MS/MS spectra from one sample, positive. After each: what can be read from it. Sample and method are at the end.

Spectrum(id=1, parentMz=309.2419, z="1+", mz_array=[277.2158, 71.0858, 81.0701, 151.1118, 67.0545, 107.0855, 99.0804, 93.0699, 135.1167, 95.0855, 125.0961, 109.1011, 97.1013, 121.1010, 69.0702, 161.1326, 79.0544, 83.0855, 95.0490, 147.1168, 309.2418, 179.1433, 105.0699, 55.0547, 133.1011, 149.1323, 259.2053, 91.0542], intensity_array=[999, 624, 528, 527, 518, 499, 497, 495, 362, 346, 340, 336, 302, 300, 298, 298, 287, 232, 219, 212, 202, 200, 199, 199, 180, 179, 157, 145], label=["C18H29O2+ loss of CH4O", "C5H11+", "C6H9+", "C10H15O+ loss of C9H18O2", "C5H7+", "C8H11+", "C6H11O+", "C7H9+", "C10H15+ loss of C9H18O3", "C7H11+", "C8H13O+ loss of C11H20O2", "C8H13+", "C7H13+", "C9H13+ loss of C10H20O3", "C5H9+", "C12H17+ loss of C7H16O3", "C6H7+", "C6H11+", "C6H7O+", "C11H15+ loss of C8H18O3", "C19H33O3+ (precursor)", "C12H19O+ loss of C7H14O2", "C8H9+", "C4H7+", "C10H13+ loss of C9H20O3", "C11H17+ loss of C8H16O3", "C18H27O+ loss of CH6O2", "C7H7+"])
Assignment: Probably FA 18:3;O methyl ester, C19H32O3, as [M+H]+. Observed at 6.5 min.

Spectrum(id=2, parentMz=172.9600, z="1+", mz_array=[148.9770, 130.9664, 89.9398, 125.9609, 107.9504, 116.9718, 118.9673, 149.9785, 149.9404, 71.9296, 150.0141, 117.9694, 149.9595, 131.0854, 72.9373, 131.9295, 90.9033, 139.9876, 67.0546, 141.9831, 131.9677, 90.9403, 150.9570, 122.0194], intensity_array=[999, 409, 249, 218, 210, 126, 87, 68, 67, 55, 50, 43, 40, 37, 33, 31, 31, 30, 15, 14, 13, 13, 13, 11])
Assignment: Likely inorganic or metal-containing ion. Observed at 6.5 min.

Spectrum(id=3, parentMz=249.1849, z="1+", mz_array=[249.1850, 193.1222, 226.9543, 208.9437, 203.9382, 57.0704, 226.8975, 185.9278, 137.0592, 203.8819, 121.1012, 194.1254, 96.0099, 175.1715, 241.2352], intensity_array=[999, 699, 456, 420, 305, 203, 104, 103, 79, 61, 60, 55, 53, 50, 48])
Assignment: Likely 3',5'-Bis(tert-butyl)-4'-hydroxyacetophenone, CC(=O)c1cc(C(C)(C)C)c(O)c(C(C)(C)C)c1 (C16H24O2, [M+H]+). Observed at 6.3 min.

Spectrum(id=4, parentMz=544.3375, z="1+", mz_array=[104.1070, 184.0735, 86.0964, 485.2643, 146.9819, 87.9191, 227.7652, 427.4870, 398.2295, 75.8789, 56.9544], intensity_array=[999, 792, 273, 131, 109, 72, 59, 59, 59, 52, 50], label=["C5H14NO+", "C5H15NO4P+", "C5H12N+", "", "", "", "", "", "C17H37NO7P+ loss of C11H14", "", ""])
Assignment: A weak lead: LPC 20:4, C28H50NO7P, [M+H]+. Observed at 6.4 min.

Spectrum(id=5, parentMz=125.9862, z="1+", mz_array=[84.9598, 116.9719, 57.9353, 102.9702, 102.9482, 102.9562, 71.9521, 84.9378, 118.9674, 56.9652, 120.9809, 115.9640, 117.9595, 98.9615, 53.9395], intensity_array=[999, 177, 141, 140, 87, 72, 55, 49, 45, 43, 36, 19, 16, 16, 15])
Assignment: Likely inorganic or metal-containing ion. Observed at 6.4 min.

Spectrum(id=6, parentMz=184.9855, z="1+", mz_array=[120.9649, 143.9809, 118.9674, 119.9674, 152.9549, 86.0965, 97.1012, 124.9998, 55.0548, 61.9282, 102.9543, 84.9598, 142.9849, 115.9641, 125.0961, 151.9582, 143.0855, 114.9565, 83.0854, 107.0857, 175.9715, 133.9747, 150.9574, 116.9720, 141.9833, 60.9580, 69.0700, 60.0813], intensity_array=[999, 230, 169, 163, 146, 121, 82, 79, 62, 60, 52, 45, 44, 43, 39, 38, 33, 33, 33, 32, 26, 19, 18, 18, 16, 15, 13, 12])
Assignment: Likely inorganic or metal-containing ion. Observed at 6.6 min.

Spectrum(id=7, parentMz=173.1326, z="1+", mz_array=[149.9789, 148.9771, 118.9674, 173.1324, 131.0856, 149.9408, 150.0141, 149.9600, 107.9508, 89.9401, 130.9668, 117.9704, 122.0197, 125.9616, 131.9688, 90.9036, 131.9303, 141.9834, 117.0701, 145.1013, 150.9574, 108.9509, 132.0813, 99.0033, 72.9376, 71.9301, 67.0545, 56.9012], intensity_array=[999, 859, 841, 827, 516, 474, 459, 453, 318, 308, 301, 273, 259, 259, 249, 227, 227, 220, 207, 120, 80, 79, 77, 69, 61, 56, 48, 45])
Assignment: The ion is C13H17+. A better scan would help confirm this. Some main peaks are unassigned, so the spectrum may be mixed. Observed at 6.3 min.

Spectrum(id=8, parentMz=299.1614, z="1+", mz_array=[57.0704, 235.8954, 83.0857, 199.0730, 225.8862, 235.8714, 253.8797, 101.0961, 55.0547, 234.9009, 98.9842, 58.0661, 52.0153], intensity_array=[999, 799, 606, 540, 317, 271, 222, 191, 170, 166, 116, 111, 109], label=["C4H9+", "", "C6H11+", "C6H16O5P+ loss of C6H12O", "", "", "", "C6H13O+ loss of C6H15O5P", "C4H7+", "", "H4O4P+", "", ""])
Assignment: Likely Bis(2-butoxyethyl) hydrogen phosphate, CCCCOCCOP(=O)(O)OCCOCCCC (C12H27O6P, [M+H]+). Observed at 6.5 min.
Possible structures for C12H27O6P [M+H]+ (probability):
Bis(2-butoxyethyl) hydrogen phosphate, CCCCOCCOP(=O)(O)OCCOCCCC: 0.87
none of these: 0.13

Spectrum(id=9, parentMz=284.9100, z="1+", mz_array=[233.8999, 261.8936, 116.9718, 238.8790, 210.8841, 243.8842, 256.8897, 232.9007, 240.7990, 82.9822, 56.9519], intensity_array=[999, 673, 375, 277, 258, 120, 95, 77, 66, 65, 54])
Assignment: Likely inorganic or metal-containing ion. Observed at 6.5 min.

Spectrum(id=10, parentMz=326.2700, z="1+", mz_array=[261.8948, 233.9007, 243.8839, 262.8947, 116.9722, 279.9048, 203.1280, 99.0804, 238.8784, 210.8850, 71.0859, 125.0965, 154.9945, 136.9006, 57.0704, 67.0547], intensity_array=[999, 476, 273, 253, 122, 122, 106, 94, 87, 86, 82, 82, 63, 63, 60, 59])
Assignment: The ion is C19H36NO3+. A better scan would help confirm this. Some main peaks are unassigned, so the spectrum may be mixed. Observed at 6.5 min.

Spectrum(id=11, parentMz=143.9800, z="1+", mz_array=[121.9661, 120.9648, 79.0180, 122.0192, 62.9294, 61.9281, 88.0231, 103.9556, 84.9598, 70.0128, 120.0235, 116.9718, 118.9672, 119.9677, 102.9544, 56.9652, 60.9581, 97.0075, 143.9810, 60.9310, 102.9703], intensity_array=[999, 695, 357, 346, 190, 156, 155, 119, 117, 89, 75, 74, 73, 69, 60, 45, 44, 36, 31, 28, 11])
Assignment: Likely inorganic or metal-containing ion. Observed at 6.6 min.

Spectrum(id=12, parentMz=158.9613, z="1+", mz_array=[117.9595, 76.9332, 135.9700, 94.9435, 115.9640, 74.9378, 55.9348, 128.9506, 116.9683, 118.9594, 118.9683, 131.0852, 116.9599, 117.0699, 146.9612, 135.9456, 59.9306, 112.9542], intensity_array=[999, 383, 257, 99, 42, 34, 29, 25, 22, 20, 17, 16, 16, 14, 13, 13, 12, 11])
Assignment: Likely inorganic or metal-containing ion. Observed at 6.6 min.

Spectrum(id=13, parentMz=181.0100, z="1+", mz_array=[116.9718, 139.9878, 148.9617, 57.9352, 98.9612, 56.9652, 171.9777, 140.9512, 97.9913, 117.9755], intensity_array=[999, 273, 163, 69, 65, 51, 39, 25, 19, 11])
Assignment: Likely inorganic or metal-containing ion. Observed at 6.4 min.

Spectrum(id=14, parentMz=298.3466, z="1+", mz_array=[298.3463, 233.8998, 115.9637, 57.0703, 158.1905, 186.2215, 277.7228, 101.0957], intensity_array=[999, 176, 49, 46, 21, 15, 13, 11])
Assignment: The ion is C20H44N+. A better scan would help confirm this. Observed at 6.6 min.

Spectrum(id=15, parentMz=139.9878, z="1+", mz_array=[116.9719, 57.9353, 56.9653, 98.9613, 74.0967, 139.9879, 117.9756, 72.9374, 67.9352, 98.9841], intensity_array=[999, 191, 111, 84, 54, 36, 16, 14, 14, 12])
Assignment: Likely inorganic or metal-containing ion. Observed at 6.3 min.

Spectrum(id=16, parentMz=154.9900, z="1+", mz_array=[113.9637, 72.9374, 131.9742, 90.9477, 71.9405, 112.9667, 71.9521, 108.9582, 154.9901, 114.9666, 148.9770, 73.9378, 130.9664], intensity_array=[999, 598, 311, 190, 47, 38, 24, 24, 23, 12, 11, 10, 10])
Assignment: Likely inorganic or metal-containing ion. Observed at 6.5 min.

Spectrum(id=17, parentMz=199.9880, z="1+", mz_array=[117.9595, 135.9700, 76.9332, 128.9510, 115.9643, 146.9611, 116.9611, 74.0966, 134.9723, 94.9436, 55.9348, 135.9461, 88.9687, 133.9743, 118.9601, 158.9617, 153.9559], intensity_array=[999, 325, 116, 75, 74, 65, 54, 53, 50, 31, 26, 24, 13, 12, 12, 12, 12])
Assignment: Likely inorganic or metal-containing ion. Observed at 6.6 min.

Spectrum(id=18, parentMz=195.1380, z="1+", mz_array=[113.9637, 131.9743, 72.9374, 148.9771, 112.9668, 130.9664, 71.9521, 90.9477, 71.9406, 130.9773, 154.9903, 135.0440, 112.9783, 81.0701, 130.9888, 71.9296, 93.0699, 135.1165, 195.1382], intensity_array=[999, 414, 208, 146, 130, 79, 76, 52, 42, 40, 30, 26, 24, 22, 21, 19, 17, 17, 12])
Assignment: Ion C12H19O2+, likely [M+H]+ of C12H18O2; structure open. Some main peaks are unassigned, so the spectrum may be mixed. Observed at 6.6 min.

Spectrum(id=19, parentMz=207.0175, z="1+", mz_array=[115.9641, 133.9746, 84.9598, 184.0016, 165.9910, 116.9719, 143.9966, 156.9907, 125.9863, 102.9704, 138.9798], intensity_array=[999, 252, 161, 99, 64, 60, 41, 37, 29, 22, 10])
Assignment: Likely inorganic or metal-containing ion. Observed at 6.4 min.

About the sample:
Organism or sample type: Mus musculus
Mass spectrometer: Q Exactive
Study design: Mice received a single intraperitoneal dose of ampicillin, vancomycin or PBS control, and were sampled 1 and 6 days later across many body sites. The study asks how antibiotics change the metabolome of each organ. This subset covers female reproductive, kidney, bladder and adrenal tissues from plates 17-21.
Sex: female
Method: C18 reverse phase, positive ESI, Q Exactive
Material: adrenal gland
Extract: methanol-water (1:1)
Dataset: ABX 3D Mouse Plates 17-21
Tags: Antibiotics, mouse models
